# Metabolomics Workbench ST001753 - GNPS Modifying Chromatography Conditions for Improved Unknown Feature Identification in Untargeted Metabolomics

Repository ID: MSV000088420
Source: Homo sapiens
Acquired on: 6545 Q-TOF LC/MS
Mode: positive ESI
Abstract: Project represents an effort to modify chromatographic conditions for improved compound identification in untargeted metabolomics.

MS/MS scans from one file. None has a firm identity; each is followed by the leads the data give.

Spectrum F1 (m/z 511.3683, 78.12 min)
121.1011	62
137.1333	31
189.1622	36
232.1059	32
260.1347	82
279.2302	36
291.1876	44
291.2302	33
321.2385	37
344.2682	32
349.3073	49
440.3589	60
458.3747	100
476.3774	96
Small ions: 121.1011 C9H13+. No confident formula. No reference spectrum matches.

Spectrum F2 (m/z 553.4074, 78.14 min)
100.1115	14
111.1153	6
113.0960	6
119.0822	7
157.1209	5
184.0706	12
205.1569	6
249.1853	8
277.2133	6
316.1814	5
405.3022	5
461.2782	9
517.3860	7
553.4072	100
Losses from the precursor: 2 H2O to 517.3860. Small ions: 113.0960 C7H13O+, 100.1115 C6H14N+. No confident formula. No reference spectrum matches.

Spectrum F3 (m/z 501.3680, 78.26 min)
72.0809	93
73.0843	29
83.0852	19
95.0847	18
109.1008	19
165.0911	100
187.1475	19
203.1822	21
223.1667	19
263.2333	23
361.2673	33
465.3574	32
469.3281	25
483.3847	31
Best ion formula, uncertain: C30H49N2O4+. (p = 0.57).
Assigned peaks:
- 72.0809 C4H10N+
- 83.0852 C6H11+
- 95.0847 C7H11+
- 109.1008 C8H13+
- 165.0911 C10H13O2+
- 187.1475 C14H19+
- 263.2333 C13H31N2O3+

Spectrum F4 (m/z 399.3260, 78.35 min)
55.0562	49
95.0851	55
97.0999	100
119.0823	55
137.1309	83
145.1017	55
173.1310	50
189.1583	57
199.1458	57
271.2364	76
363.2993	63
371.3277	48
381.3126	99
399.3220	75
Small ions: 145.1017 C11H13+, 95.0851 C7H11+. No confident formula. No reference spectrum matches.

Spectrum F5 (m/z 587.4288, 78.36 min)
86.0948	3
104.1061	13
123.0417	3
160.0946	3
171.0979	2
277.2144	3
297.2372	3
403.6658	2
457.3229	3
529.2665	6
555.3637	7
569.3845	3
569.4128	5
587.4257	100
Small ions: 104.1061 C5H14NO+. No confident formula. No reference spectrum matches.

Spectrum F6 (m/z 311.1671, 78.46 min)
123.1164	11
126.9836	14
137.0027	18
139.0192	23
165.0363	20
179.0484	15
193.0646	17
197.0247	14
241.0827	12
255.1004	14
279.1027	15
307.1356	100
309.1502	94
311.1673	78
Small ions: 123.1164 C9H15+. No confident formula. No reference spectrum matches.

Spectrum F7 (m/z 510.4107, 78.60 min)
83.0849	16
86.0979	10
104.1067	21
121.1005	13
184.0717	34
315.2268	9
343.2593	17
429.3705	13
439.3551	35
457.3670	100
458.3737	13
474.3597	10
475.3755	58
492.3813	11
Losses from the precursor: H2O + NH3 to 475.3755. Small ions: 121.1005 C9H13+, 104.1067 C5H14NO+, 83.0849 C6H11+. No confident formula. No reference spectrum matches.

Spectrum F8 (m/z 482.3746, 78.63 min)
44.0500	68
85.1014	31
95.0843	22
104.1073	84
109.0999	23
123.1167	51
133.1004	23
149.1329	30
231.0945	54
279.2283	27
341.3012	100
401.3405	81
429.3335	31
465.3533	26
Small ions: 149.1329 C11H17+, 133.1004 C10H13+, 123.1167 C9H15+, 104.1073 C5H14NO+, 85.1014 C6H13+, 44.0500 C2H6N+. No confident formula. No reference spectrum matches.

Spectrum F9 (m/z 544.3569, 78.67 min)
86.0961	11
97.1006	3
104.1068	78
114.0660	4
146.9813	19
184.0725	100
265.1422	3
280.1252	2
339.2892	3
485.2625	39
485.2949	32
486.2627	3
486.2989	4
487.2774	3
Small ions: 104.1068 C5H14NO+, 86.0961 C5H12N+. No confident formula. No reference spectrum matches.

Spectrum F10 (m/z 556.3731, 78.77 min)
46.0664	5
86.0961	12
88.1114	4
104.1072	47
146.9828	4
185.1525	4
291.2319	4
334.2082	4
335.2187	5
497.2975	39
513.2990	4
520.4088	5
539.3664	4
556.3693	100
Small ions: 104.1072 C5H14NO+, 88.1114 C5H14N+, 86.0961 C5H12N+. No confident formula. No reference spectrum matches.

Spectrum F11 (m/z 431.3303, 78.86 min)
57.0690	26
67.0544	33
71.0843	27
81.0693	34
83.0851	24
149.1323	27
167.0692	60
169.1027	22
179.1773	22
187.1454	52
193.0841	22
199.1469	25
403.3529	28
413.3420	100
Small ions: 149.1323 C11H17+, 83.0851 C6H11+, 81.0693 C6H9+, 67.0544 C5H7+, 57.0690 C4H9+. No confident formula. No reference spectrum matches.

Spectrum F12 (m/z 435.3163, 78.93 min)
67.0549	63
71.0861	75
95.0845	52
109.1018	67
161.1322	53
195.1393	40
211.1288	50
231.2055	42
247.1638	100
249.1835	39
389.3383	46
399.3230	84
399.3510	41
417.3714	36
Small ions: 161.1322 C12H17+, 109.1018 C8H13+, 71.0861 C5H11+, 67.0549 C5H7+. No confident formula. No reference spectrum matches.

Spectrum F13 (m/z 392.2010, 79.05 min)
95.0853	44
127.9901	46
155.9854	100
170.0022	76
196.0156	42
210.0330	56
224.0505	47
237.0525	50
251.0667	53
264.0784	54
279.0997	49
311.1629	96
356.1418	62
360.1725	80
Small ions: 95.0853 C7H11+. No confident formula. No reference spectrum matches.

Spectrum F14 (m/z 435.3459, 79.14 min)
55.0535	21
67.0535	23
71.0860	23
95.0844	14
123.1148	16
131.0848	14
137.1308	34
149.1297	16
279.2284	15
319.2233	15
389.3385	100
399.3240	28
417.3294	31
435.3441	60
Best ion formula, uncertain: C27H47O4+.

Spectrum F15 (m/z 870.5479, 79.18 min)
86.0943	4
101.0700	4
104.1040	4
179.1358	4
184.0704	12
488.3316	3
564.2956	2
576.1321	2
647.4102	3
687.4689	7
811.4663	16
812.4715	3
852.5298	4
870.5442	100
Best ion formula, uncertain: C46H81NO12P+.

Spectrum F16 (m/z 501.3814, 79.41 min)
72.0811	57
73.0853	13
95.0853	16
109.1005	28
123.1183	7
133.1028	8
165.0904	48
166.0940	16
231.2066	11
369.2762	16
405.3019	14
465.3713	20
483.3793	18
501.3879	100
Small ions: 109.1005 C8H13+, 95.0853 C7H11+, 72.0811 C4H10N+. No confident formula. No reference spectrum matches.

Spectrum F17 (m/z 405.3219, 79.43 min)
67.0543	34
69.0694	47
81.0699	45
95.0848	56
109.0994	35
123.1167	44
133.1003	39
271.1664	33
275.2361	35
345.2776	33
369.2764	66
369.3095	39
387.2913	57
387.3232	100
Small ions: 133.1003 C10H13+, 123.1167 C9H15+, 95.0848 C7H11+, 81.0699 C6H9+, 69.0694 C5H9+, 67.0543 C5H7+. No confident formula. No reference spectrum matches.

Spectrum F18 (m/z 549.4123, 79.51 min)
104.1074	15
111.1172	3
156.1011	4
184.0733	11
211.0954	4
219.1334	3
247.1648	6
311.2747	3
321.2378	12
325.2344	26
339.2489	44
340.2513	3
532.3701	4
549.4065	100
Small ions: 111.1172 C8H15+, 104.1074 C5H14NO+. No confident formula. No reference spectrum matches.

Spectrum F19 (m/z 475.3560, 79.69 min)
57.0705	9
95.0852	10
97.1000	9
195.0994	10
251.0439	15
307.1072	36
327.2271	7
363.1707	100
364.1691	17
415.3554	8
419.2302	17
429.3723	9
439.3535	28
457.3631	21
Small ions: 95.0852 C7H11+, 57.0705 C4H9+. No confident formula. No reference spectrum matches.

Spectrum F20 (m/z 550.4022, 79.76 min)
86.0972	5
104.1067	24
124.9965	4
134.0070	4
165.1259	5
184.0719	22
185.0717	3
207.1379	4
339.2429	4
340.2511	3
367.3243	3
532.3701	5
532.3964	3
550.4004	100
Small ions: 104.1067 C5H14NO+. No confident formula. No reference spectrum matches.

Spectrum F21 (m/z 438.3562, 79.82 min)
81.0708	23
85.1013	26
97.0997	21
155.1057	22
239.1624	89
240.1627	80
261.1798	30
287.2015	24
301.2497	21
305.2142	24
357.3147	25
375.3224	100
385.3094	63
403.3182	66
Best ion formula, uncertain: C26H48NO4+.

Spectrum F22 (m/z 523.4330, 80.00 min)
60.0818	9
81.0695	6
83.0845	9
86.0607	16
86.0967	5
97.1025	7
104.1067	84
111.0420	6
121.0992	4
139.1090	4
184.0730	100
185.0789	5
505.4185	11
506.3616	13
Small ions: 104.1067 C5H14NO+, 86.0607 C4H8NO+, 81.0695 C6H9+. No confident formula. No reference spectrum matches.

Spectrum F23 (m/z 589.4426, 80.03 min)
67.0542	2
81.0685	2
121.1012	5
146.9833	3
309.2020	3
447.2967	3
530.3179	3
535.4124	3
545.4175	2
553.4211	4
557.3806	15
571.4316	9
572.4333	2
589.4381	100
Losses from the precursor: H2O to 571.4316, 2 H2O to 553.4211, 3 H2O to 535.4124. Small ions: 121.1012 C9H13+, 67.0542 C5H7+. No confident formula. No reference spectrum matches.

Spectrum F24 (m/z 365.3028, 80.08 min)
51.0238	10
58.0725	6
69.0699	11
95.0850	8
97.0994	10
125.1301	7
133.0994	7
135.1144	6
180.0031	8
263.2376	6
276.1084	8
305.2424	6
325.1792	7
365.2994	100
Small ions: 95.0850 C7H11+, 69.0699 C5H9+. No confident formula. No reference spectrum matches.

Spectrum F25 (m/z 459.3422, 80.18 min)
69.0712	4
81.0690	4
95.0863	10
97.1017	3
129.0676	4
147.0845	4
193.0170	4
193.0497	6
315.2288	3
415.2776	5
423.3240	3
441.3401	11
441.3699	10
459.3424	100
Small ions: 97.1017 C7H13+, 81.0690 C6H9+. No confident formula. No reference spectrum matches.

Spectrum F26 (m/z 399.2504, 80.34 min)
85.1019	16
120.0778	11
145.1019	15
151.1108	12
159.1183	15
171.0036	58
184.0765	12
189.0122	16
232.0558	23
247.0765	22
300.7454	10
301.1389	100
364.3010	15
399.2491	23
Ion C23H36NaO4+, likely [M+Na]+ of C23H36O4; structure open.

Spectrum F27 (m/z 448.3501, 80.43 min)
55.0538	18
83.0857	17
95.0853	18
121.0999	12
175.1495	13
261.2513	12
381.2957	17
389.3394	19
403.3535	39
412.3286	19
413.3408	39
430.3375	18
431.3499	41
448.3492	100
Losses from the precursor: 2 H2O to 412.3286. Small ions: 95.0853 C7H11+, 83.0857 C6H11+, 55.0538 C4H7+. Ranked ion formulas (unconfirmed): C26H46N3O3+ (score 0.19, explains 56%). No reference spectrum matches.

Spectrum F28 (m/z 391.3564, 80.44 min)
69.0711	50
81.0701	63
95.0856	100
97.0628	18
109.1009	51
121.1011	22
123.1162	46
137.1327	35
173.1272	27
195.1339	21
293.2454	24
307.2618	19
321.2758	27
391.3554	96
Likely the lipid FA 26:3 (C26H46O2, [M+H]+). (p = 0.74).
Assigned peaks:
- 81.0701 C6H9+
- 95.0856 C7H11+
- 109.1009 C8H13+
- 121.1011 C9H13+
- 123.1162 C9H15+
- 137.1327 C10H17+
- 307.2618 C20H35O2+ (loss of C6H12)
- 391.3554 C26H47O2+ (precursor)

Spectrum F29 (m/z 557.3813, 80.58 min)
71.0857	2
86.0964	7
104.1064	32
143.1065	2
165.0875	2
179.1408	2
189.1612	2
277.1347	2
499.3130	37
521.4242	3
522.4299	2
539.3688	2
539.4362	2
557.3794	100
Small ions: 104.1064 C5H14NO+, 86.0964 C5H12N+. No confident formula. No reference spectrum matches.
